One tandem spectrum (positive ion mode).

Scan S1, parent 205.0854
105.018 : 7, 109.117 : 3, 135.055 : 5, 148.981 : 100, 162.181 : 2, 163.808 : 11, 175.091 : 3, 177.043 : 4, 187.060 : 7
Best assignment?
The ion is C12H13O3+. A better scan would help confirm this. Some main peaks are unassigned, so the spectrum may be mixed. It comes off at 1727 s.

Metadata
Mass spectrometer: LTQ Velos ETD
Study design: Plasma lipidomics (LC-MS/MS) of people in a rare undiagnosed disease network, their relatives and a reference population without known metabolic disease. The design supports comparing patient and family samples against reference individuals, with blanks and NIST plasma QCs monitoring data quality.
Method: LC-MS/MS lipidomics positive mode
Run type: blank
Title: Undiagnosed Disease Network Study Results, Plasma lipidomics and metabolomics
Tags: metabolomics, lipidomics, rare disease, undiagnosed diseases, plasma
